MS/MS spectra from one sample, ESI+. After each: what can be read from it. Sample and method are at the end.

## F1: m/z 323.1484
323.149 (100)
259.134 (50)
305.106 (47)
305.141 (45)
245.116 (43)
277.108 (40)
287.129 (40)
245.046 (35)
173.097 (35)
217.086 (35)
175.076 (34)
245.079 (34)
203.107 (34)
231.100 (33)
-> Reads as metal adduct ion. Retention 3.4 min.

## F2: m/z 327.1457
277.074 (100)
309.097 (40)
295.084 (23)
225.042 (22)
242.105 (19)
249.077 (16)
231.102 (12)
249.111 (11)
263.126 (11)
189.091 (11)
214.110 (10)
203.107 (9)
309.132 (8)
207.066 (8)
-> The ion is C16H23O7+. This scan alone may not settle the call. Much of the strong signal is not assigned to this ion. Retention 3.4 min.

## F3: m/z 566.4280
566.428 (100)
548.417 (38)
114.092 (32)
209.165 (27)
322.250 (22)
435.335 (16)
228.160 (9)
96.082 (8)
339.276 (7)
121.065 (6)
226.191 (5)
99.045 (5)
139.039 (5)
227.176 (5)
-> Best ion formula, uncertain: C30H56N5O5+. Retention 3.4 min.
Peaks: m/z 566.428 precursor | m/z 435.335 C24H43N4O3+ loss of C6H13NO2 | m/z 339.276 C18H35N4O2+ | m/z 322.250 C18H32N3O2+ | m/z 228.160 C12H22NO3+ | m/z 227.176 C12H23N2O2+ | m/z 226.191 C12H24N3O+ | m/z 209.165 C12H21N2O+ | m/z 139.039 C7H7O3+ | m/z 121.065 C8H9O+ | m/z 114.092 C6H12NO+ | m/z 99.045 C5H7O2+ | m/z 96.082 C6H10N+

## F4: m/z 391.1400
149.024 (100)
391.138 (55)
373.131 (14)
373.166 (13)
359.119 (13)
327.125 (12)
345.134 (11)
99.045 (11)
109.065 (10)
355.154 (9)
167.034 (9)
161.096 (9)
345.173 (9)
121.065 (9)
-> Best ion formula, uncertain: C20H23O8+. This scan alone may not settle the call. Retention 3.5 min.
Peaks: m/z 391.138 precursor | m/z 373.131 C20H21O7+ loss of H2O | m/z 345.134 C19H21O6+ loss of CH2O2 | m/z 327.125 C19H19O5+ loss of CH2O2 + H2O | m/z 167.034 C8H7O4+ | m/z 161.096 C11H13O+ | m/z 149.024 C8H5O3+ | m/z 121.065 C8H9O+ | m/z 109.065 C7H9O+ | m/z 99.045 C5H7O2+
Candidates for C20H22O8 [M+H]+, with the chance of each: Cordyanhydride A, CCC=CC1=C(CC(CC)CC2=C(CCC(=O)O)C(=O)OC2=O)C(=O)OC1=O: 0.10 | none of these: 0.90

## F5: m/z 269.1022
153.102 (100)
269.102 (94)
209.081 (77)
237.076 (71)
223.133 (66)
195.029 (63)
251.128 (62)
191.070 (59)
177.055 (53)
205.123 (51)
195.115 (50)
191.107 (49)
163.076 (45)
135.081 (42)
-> The ion is C13H17O6+. Retention 3.5 min.
Peaks: m/z 269.102 precursor | m/z 195.029 C9H7O5+ loss of C4H10O | m/z 191.070 C11H11O3+ loss of C2H6O3 | m/z 177.055 C10H9O3+ loss of C3H8O3 | m/z 163.076 C10H11O2+ loss of C3H6O4 | m/z 135.081 C9H11O+ loss of C4H6O5

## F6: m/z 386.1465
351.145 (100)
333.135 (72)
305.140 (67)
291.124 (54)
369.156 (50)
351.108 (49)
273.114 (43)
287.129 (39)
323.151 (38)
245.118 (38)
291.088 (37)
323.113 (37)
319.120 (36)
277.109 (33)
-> C17H24NO9+; most likely C17H20O9 as [M+NH4]+. No structure assigned. Retention 3.5 min.
Peaks: m/z 351.108 C17H19O8+ loss of H2O + NH3 | m/z 323.113 C16H19O7+ loss of CH5NO2 | m/z 291.124 C16H19O5+ loss of CH5NO4 | m/z 291.088 C15H15O6+ loss of C2H9NO3 | m/z 277.109 C15H17O5+ loss of C2H7NO4 | m/z 273.114 C16H17O4+ loss of CH7NO5 | m/z 245.118 C15H17O3+ loss of C2H7NO6

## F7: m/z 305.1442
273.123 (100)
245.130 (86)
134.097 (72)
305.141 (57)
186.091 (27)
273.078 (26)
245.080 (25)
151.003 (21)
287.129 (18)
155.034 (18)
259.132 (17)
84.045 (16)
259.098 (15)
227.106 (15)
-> Low-mass fragments fit 134.097 C9H12N+, 84.045 C4H6NO+. Often a marker: 84.045 (glutamate or glutamine fragment); isomers are possible. Retention 3.6 min.

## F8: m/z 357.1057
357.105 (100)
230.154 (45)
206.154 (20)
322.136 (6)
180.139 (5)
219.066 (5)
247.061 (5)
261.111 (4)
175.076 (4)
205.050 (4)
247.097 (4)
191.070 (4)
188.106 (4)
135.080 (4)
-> Not annotated. Retention 3.6 min.

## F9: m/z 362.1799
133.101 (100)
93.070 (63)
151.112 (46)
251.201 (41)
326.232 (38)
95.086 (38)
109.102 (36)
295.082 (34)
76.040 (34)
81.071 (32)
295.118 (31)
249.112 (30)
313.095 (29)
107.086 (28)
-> Low-mass fragments fit 133.101 C10H13+, 109.102 C8H13+, 107.086 C8H11+, 95.086 C7H11+, 93.070 C7H9+, 81.071 C6H9+, 76.040 C2H6NO2+. Candidate ion formulas, none certain: C16H28NO8+ (score 0.14, explains 63%). Retention 3.6 min.

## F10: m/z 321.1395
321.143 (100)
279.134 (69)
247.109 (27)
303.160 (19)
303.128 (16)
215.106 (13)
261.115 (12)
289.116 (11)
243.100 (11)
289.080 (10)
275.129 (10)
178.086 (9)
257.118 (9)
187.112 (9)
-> No confident match or formula. Retention 3.6 min.

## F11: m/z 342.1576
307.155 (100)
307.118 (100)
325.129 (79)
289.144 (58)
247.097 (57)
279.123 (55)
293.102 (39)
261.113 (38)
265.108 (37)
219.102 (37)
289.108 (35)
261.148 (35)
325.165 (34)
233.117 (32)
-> Not annotated. Retention 3.7 min.

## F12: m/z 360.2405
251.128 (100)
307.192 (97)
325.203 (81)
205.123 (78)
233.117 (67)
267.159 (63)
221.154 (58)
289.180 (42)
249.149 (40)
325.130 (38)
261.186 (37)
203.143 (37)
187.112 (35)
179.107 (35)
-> C18H34NO6+; most likely C18H30O6 as [M+NH4]+. No structure assigned. Retention 3.7 min.
Peaks: m/z 325.203 C18H29O5+ loss of H2O + NH3 | m/z 307.192 C18H27O4+ loss of 2 H2O + NH3 | m/z 289.180 C18H25O3+ loss of H9NO3 | m/z 267.159 C15H23O4+ loss of C3H11NO2 | m/z 261.186 C17H25O2+ loss of CH9NO4 | m/z 249.149 C15H21O3+ loss of C3H13NO3 | m/z 187.112 C13H15O+ loss of C5H19NO5 | m/z 179.107 C11H15O2+ loss of C7H19NO4

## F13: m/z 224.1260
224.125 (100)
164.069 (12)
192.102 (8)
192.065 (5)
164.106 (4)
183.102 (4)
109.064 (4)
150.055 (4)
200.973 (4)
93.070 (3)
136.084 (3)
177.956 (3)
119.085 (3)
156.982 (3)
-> The ion is C10H19NNaO3+. Another ion of the same compound would help confirm this. Retention 3.8 min.

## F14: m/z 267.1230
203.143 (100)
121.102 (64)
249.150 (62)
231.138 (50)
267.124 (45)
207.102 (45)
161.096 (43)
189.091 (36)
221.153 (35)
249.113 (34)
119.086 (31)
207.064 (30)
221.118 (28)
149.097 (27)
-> Best ion formula, uncertain: C14H19O5+. Retention 3.8 min.
Peaks: m/z 267.124 precursor | m/z 249.113 C14H17O4+ loss of H2O | m/z 221.118 C13H17O3+ loss of CH2O2 | m/z 207.102 C12H15O3+ loss of C2H4O2 | m/z 189.091 C12H13O2+ loss of C2H6O3 | m/z 161.096 C11H13O+ loss of C3H6O4 | m/z 149.097 C10H13O+ loss of C4H6O4 | m/z 121.102 C9H13+ loss of C5H6O5 | m/z 119.086 C9H11+ loss of C5H8O5

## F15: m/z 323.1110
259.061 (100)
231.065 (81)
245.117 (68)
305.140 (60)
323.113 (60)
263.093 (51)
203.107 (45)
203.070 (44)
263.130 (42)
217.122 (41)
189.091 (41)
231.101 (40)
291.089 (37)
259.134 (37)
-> Best ion formula, uncertain: C14H20NaO7+. Another ion of the same compound would help confirm this. Retention 3.8 min.
Peaks: m/z 323.113 precursor | m/z 263.093 C14H15O5+ loss of H5NaO2 | m/z 231.101 C12H16NaO3+ loss of C2H4O4 | m/z 231.065 C13H11O4+ loss of CH9NaO3 | m/z 203.107 C13H15O2+ loss of CH5NaO5 | m/z 203.070 C12H11O3+ loss of C2H9NaO4 | m/z 189.091 C12H13O2+ loss of C2H7NaO5

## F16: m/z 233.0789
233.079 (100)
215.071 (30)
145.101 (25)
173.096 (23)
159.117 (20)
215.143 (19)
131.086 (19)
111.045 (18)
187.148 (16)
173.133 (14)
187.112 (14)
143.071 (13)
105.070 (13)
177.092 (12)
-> C11H14NaO4+; most likely C11H14O4 as [M+Na]+. No structure assigned. Retention 3.9 min.
Peaks: m/z 233.079 precursor | m/z 143.071 C7H11O3+ loss of C4H3NaO | m/z 131.086 C10H11+ loss of CH3NaO4 | m/z 111.045 C6H7O2+ loss of C5H7NaO2 | m/z 105.070 C8H9+ loss of C3H5NaO4

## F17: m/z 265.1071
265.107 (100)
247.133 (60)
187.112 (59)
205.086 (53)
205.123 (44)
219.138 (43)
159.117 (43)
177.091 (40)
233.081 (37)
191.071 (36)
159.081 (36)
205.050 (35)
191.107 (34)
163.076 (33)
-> Probably not a sample metabolite as such: calcium adduct ion, CaC11H22O3Na+. Retention 3.9 min.

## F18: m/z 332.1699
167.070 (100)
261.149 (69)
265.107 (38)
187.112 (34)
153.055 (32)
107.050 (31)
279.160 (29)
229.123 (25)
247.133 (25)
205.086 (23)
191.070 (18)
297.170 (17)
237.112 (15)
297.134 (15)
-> Best ion formula, uncertain: C15H26NO7+. Retention 3.9 min.
Peaks: m/z 297.134 C15H21O6+ loss of H2O + NH3 | m/z 265.107 C14H17O5+ loss of CH9NO2 | m/z 237.112 C13H17O4+ loss of C2H9NO3 | m/z 205.086 C12H13O3+ loss of C3H13NO4 | m/z 187.112 C13H15O+ loss of C2H11NO6 | m/z 167.070 C9H11O3+ loss of C6H15NO4 | m/z 153.055 C8H9O3+ loss of C7H17NO4 | m/z 107.050 C7H7O+

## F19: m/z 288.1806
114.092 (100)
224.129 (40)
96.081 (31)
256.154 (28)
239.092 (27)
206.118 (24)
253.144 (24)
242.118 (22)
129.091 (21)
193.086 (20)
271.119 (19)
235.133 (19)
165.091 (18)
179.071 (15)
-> Losses from the precursor: H2O + NH3 to 253.144. Candidate ion formulas, none certain: C14H26NO5+ (score 0.53, explains 63%). Assuming C14H26NO5+: fragments: 253.144 C14H21O4+, 235.133 C14H19O3+, 224.129 C12H18NO3+, 206.118 C12H16NO2+, 193.086 C11H13O3+, 129.091 C7H13O2+, 114.092 C6H12NO+, 96.081 C6H10N+. Retention 4.0 min.

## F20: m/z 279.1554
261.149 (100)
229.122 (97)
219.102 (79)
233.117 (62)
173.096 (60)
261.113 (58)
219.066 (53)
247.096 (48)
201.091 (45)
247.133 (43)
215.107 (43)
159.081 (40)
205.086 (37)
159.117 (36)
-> Unknown. Retention 4.1 min.

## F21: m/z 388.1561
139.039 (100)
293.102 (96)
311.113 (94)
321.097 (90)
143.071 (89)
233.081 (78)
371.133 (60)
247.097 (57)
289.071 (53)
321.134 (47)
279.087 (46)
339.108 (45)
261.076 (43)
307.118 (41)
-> Reads as metal adduct ion. Retention 4.1 min.

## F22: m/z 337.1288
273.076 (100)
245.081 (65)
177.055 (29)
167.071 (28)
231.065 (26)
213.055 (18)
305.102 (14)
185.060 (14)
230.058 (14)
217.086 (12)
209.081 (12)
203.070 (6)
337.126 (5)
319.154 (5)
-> C17H21O7+; most likely C17H20O7 as [M+H]+. No structure assigned. Retention 4.1 min.
Peaks: m/z 337.126 precursor | m/z 305.102 C16H17O6+ loss of CH4O | m/z 273.076 C15H13O5+ loss of C2H8O2 | m/z 245.081 C14H13O4+ loss of C3H8O3 | m/z 231.065 C13H11O4+ loss of C4H10O3 | m/z 230.058 C13H10O4+• | m/z 217.086 C13H13O3+ loss of C4H8O4 | m/z 209.081 C11H13O4+ loss of C6H8O3 | m/z 203.070 C12H11O3+ loss of C5H10O4 | m/z 185.060 C12H9O2+ loss of C5H12O5 | m/z 177.055 C10H9O3+ loss of C7H12O4 | m/z 167.071 C9H11O3+ loss of C8H10O4

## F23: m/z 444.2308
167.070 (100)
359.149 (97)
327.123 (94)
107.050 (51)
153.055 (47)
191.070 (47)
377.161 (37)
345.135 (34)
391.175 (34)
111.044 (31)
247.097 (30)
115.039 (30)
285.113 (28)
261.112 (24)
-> Low-mass fragments fit 115.039 C5H7O3+, 107.050 C7H7O+. Retention 4.2 min.

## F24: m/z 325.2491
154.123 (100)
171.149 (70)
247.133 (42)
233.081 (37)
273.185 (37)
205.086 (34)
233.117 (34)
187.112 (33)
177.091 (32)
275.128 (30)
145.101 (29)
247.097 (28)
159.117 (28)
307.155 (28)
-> The ion is C18H33N2O3+. This scan alone may not settle the call. Much of the strong signal is not assigned to this ion. Retention 4.2 min.

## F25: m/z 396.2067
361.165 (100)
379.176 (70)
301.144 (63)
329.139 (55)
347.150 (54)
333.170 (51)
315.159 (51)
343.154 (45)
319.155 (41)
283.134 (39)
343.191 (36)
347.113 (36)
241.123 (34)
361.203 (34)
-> Not annotated. Retention 4.2 min.

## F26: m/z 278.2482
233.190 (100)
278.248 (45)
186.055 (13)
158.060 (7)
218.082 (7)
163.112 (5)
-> Best ion formula, uncertain: C18H32NO+. This scan alone may not settle the call. Retention 4.2 min.
Peaks: m/z 278.248 precursor | m/z 233.190 C16H25O+ loss of C2H7N | m/z 163.112 C11H15O+ loss of C7H17N

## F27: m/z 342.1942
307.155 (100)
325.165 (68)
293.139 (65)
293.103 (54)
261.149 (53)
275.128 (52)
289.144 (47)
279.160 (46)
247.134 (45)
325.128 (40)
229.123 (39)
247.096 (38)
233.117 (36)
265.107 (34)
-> No confident match or formula. Retention 4.2 min.

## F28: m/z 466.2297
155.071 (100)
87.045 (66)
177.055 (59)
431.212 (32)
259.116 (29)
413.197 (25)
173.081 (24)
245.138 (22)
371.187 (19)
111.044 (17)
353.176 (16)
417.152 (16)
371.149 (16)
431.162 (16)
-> Best ion formula, uncertain: C20H36NO11+. This scan alone may not settle the call. Retention 4.3 min.
Peaks: m/z 245.138 C12H21O5+ | m/z 177.055 C10H9O3+ | m/z 173.081 C8H13O4+ | m/z 155.071 C8H11O3+ | m/z 111.044 C6H7O2+ | m/z 87.045 C4H7O2+
Candidates for C20H32O11 [M+NH4]+, with the chance of each: CC(O)CC(=O)OC(C)CC(=O)OC(C)CC(=O)OC(C)CC(=O)OC(C)CC(=O)O: 0.18 | none of these: 0.82

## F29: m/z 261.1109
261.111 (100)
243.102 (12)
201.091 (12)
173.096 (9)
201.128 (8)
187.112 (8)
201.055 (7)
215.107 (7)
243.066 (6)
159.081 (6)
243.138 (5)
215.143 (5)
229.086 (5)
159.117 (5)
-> Best ion formula, uncertain: C13H18NaO4+. Retention 4.5 min.
Peaks: m/z 261.111 precursor | m/z 201.091 C13H13O2+ loss of H5NaO2 | m/z 187.112 C13H15O+ loss of H3NaO3 | m/z 173.096 C12H13O+ loss of CH5NaO3 | m/z 159.117 C12H15+ loss of CH3NaO4 | m/z 159.081 C11H11O+ loss of C2H7NaO3

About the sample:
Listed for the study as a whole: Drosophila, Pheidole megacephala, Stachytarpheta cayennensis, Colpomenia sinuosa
MS platform: Q Exactive
Latitude and longitude as deposited: 21.62 N, 158.02 W
Material: seawater dissolved organic matter
Method: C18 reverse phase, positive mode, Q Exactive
Extract: methanol (100%)
Title: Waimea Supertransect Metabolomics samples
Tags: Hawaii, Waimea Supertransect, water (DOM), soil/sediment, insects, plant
